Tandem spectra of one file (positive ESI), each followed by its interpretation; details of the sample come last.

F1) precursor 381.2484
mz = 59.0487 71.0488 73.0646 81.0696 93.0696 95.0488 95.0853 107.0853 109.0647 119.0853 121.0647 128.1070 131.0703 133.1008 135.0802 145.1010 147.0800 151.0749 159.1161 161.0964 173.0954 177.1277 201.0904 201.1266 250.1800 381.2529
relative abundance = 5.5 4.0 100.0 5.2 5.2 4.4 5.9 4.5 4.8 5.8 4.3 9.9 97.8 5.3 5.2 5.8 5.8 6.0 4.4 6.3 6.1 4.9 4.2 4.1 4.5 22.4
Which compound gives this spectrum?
Ion formula probably C18H37O8+. This spectrum alone may not be enough to confirm it. Estimated probability 0.72. Eluted at 676 s.
Possible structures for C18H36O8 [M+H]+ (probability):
- CC(O)COC(C)COC(C)COC(C)COC(C)COC(C)C(=O)O (in silico) 11%
- CC(O)COC(C)COC(C)COC(C)C(=O)OC(C)COC(C)CO 3%
- other 86%
Peaks:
- m/z 201.1266 C14H17O+
- m/z 201.0904 C13H13O2+
- m/z 177.1277 C12H17O+
- m/z 173.0954 C12H13O+
- m/z 161.0964 C11H13O+
- m/z 159.1161 C12H15+
- m/z 151.0749 C9H11O2+
- m/z 147.0800 C10H11O+
- m/z 145.1010 C11H13+
- m/z 135.0802 C9H11O+
- m/z 133.1008 C10H13+
- m/z 131.0703 C6H11O3+
- m/z 121.0647 C8H9O+
- m/z 119.0853 C9H11+
- m/z 109.0647 C7H9O+
- m/z 107.0853 C8H11+
- m/z 95.0853 C7H11+
- m/z 95.0488 C6H7O+
- m/z 93.0696 C7H9+
- m/z 81.0696 C6H9+
- m/z 73.0646 C4H9O+
- m/z 71.0488 C4H7O+
- m/z 59.0487 C3H7O+

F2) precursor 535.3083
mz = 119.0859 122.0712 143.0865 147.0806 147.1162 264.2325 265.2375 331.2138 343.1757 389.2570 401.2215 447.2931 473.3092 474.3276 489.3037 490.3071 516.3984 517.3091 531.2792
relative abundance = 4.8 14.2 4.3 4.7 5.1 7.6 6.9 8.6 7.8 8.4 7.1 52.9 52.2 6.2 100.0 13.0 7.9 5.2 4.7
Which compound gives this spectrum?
Likely formula C24H48O11 ([M+Na]+, ion C24H48NaO11+). This ion alone may not settle the call. Estimated probability 0.86. Eluted at 676 s.
Peaks:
- m/z 489.3037 C23H46NaO9+
- m/z 473.3092 C23H46NaO8+
- m/z 447.2931 C21H44NaO8+
- m/z 147.1162 C11H15+
- m/z 147.0806 C10H11O+
- m/z 119.0859 C9H11+

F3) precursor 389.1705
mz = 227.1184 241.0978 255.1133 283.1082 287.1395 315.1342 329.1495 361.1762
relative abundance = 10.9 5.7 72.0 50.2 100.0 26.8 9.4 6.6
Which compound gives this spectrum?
Likely formula C20H24N2O6 ([M+H]+, ion C20H25N2O6+). Estimated probability 0.89. Eluted at 738 s.
Peaks:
- m/z 361.1762 C19H25N2O5+
- m/z 329.1495 C18H21N2O4+
- m/z 315.1342 C17H19N2O4+
- m/z 287.1395 C16H19N2O3+
- m/z 283.1082 C16H15N2O3+
- m/z 255.1133 C15H15N2O2+
- m/z 241.0978 C14H13N2O2+
- m/z 227.1184 C14H15N2O+

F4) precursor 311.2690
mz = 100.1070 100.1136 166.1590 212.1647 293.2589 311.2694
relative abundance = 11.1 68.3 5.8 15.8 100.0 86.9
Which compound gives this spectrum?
Tentatively 1,8-diazacycloicosane-9,20-dione, O=C1CCCCCCCCCCC(=O)NCCCCCCN1 (C18H34N2O2, [M+H]+). This scan alone may not settle the call. Estimated probability 0.51. Eluted at 681 s.
Possible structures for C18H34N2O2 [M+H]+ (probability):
- 1,8-diazacycloicosane-9,20-dione, O=C1CCCCCCCCCCC(=O)NCCCCCCN1 51%
- other 49%
Peaks:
- m/z 311.2694 precursor
- m/z 293.2589 C18H33N2O+
- m/z 212.1647 C12H22NO2+
- m/z 166.1590 C11H20N+

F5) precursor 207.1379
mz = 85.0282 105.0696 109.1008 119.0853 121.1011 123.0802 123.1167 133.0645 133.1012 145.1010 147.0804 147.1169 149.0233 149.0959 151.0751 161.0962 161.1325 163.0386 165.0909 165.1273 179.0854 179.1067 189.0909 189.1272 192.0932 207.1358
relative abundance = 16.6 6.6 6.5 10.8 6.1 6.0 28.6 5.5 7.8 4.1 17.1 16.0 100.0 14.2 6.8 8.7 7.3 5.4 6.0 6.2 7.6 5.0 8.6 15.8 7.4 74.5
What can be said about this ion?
Losses from the precursor: H2O to 189.1272, C2H4O2 to 147.1169. Fragments with one fitting formula: 165.1273 C11H17O+, 165.0909 C10H13O2+, 161.1325 C12H17+, 149.0959 C10H13O+, 147.1169 C11H15+, 133.1012 C10H13+, 123.1167 C9H15+, 123.0802 C8H11O+, 121.1011 C9H13+, 119.0853 C9H11+, 109.1008 C8H13+, 105.0696 C8H9+, 85.0282 C4H5O2+. Formula: undetermined. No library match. Eluted at 661 s.

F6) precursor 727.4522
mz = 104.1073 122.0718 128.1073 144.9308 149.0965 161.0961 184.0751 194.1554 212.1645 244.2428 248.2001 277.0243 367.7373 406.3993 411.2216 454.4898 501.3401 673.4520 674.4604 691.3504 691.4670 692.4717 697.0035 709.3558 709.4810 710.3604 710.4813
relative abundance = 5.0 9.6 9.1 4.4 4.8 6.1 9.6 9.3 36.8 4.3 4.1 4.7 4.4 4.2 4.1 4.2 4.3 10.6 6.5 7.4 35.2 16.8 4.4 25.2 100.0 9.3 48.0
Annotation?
Ion formula probably C41H63N2O9+. This scan alone may not settle the call. Eluted at 739 s.

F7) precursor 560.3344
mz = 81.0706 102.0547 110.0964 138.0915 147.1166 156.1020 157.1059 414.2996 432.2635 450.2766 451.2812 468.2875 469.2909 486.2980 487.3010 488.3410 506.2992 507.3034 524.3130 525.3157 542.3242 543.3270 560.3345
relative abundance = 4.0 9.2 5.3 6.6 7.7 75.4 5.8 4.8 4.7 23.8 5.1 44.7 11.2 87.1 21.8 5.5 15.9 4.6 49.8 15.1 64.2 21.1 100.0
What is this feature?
Losses from the precursor: H2O to 542.3242, 2 H2O to 524.3130. Candidate ion formulas, none certain: C28H51NO8P+ 0.84. The first would be C28H50NO8P as [M+H]+. Assuming C28H51NO8P+: main product ions: 542.3242 C28H49NO7P+, 524.3130 C28H47NO6P+, 486.2980 C25H45NO6P+, 468.2875 C25H43NO5P+, 450.2766 C25H41NO4P+, 414.2996 C26H40NO3+, 156.1020 C8H14NO2+, 147.1166 C11H15+, 138.0915 C8H12NO+, 110.0964 C7H12N+, 102.0547 C4H8NO2+, 81.0706 C6H9+. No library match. Eluted at 698 s.

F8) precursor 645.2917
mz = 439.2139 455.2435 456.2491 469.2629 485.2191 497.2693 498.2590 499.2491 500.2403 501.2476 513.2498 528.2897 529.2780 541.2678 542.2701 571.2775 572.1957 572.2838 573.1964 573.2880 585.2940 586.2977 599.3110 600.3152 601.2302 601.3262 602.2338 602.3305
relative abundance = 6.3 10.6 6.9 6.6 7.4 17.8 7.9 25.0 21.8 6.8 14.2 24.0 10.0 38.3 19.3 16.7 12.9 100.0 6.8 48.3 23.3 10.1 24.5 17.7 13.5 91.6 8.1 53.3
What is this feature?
Ion formula C35H41N4O8+; adduct and structure open. This scan alone may not settle the call. Eluted at 682 s.

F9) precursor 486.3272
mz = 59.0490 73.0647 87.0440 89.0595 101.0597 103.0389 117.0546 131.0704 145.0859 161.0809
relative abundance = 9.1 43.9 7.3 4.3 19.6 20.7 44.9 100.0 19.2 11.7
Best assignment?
Ion formula probably C22H48NO10+. This spectrum alone may not be enough to confirm it. Estimated probability 0.55. Eluted at 685 s.
Peaks:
- m/z 161.0809 C7H13O4+
- m/z 145.0859 C7H13O3+
- m/z 131.0704 C6H11O3+
- m/z 117.0546 C5H9O3+
- m/z 103.0389 C4H7O3+
- m/z 101.0597 C5H9O2+
- m/z 89.0595 C4H9O2+
- m/z 87.0440 C4H7O2+
- m/z 73.0647 C4H9O+
- m/z 59.0490 C3H7O+

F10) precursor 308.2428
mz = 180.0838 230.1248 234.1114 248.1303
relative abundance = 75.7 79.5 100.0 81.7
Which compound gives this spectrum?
Ion formula probably C15H34NO5+. This ion alone may not settle the call. Eluted at 703 s.

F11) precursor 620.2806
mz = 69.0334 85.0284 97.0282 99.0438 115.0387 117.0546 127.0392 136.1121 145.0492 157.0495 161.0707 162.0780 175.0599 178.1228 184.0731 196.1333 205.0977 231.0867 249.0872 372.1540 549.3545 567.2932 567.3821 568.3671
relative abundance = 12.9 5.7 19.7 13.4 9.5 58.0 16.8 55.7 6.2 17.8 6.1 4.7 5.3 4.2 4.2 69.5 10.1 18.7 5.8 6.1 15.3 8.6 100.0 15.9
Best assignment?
Fragments with one fitting formula: 157.0495 C7H9O4+, 145.0492 C6H9O4+, 136.1121 C9H14N+, 127.0392 C6H7O3+, 117.0546 C5H9O3+, 115.0387 C5H7O3+, 99.0438 C5H7O2+, 97.0282 C5H5O2+, 85.0284 C4H5O2+, 69.0334 C4H5O+. Formula: undetermined. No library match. Eluted at 728 s.

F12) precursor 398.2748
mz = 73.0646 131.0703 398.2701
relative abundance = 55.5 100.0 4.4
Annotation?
Likely formula C18H36O8 ([M+NH4]+, ion C18H40NO8+). Estimated probability 0.77. Eluted at 674 s.
Peaks:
- m/z 398.2701 precursor
- m/z 131.0703 C6H11O3+
- m/z 73.0646 C4H9O+

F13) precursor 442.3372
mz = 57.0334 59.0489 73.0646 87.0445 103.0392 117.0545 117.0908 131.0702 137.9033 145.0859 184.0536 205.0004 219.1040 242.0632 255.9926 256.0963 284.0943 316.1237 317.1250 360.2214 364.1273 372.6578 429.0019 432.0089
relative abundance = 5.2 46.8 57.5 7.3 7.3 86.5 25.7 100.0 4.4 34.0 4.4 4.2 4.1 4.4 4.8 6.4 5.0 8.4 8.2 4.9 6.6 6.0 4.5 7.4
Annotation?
Likely PPG (7), CC(O)COC(C)COC(C)COC(C)COC(C)COC(C)COC(C)CO (C21H44O8, [M+NH4]+). This scan alone may not settle the call. Estimated probability 0.75. Eluted at 678 s.
Possible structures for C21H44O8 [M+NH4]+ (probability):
- PPG (7), CC(O)COC(C)COC(C)COC(C)COC(C)COC(C)COC(C)CO 75%
- other 25%
Peaks:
- m/z 145.0859 C7H13O3+
- m/z 131.0702 C6H11O3+
- m/z 117.0908 C6H13O2+
- m/z 117.0545 C5H9O3+
- m/z 103.0392 C4H7O3+
- m/z 87.0445 C4H7O2+
- m/z 73.0646 C4H9O+
- m/z 59.0489 C3H7O+
- m/z 57.0334 C3H5O+

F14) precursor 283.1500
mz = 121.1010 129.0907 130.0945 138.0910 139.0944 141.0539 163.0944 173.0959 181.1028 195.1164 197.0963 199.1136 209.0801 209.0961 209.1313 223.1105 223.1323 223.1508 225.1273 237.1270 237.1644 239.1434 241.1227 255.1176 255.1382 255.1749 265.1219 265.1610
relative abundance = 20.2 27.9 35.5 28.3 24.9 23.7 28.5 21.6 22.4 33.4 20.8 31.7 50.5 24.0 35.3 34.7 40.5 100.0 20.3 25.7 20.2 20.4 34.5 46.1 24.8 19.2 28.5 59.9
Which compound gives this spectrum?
Losses from the precursor: C2H4 to 255.1176. Fragments with one fitting formula: 129.0907 C7H13O2+, 121.1010 C9H13+. Formula: undetermined. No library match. Eluted at 737 s.

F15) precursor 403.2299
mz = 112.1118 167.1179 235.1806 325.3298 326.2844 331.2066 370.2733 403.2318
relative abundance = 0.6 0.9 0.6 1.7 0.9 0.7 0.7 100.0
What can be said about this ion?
Ion formula probably C24H35O3S+. This scan alone may not settle the call. Eluted at 665 s.

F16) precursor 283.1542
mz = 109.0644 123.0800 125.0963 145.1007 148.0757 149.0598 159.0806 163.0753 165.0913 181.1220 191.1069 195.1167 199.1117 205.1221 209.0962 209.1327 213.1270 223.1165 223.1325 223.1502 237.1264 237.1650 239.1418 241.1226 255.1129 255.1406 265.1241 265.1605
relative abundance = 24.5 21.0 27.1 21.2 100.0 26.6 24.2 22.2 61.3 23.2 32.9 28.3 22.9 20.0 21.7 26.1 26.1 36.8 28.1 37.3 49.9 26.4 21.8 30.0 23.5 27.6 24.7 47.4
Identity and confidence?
Ion formula probably C15H23O5+. Eluted at 745 s.

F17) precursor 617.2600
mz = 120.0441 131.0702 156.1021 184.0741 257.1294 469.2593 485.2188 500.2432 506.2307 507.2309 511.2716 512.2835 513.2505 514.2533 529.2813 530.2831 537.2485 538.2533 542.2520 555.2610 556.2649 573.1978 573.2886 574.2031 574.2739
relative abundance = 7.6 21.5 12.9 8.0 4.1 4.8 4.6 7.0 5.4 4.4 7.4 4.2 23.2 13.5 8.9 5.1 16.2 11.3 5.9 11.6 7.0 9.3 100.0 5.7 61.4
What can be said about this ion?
Ion formula C33H37N4O8+; adduct and structure open. This scan alone may not settle the call. Much of the strong signal is not assigned to this ion. Eluted at 710 s.

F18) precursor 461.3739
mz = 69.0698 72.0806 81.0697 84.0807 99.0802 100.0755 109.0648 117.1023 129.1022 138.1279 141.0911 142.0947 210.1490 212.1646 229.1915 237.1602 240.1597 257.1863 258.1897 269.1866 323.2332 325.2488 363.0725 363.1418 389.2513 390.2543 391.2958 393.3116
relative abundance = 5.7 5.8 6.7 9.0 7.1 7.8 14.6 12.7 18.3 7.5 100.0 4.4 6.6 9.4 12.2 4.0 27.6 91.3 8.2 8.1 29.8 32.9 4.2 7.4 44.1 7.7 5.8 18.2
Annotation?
Losses from the precursor: C5H8 to 393.3116. Fragments with one fitting formula: 141.0911 C8H13O2+, 138.1279 C9H16N+, 129.1022 C6H13N2O+, 117.1023 C5H13N2O+, 109.0648 C7H9O+, 100.0755 C5H10NO+, 99.0802 C6H11O+, 84.0807 C5H10N+, 81.0697 C6H9+, 72.0806 C4H10N+, 69.0698 C5H9+. Formula: undetermined. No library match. Eluted at 728 s.

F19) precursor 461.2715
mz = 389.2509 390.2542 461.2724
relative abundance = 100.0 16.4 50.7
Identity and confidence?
Likely formula C21H42O9 ([M+Na]+, ion C21H42NaO9+). Estimated probability 0.78. Eluted at 712 s.
Possible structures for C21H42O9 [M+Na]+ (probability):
- CC(O)COC(C)COC(C)COC(C)COC(C)COC(C)COCCC(=O)O 24%
- CC(O)COC(C)COC(C)COC(C)COC(C)COC(C)COC(C)C(=O)O (in silico) 11%
- other 65%
Peaks:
- m/z 461.2724 precursor
- m/z 389.2509 C18H38NaO7+

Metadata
Source given for the study: environmental samples
Mass spectrometer: Q Exactive
Preparation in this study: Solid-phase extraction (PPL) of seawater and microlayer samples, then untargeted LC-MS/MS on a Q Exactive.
Extract: solid-phase extraction (PPL)
Material: total organic matter
Setting: seaspray mesocosm
Dataset: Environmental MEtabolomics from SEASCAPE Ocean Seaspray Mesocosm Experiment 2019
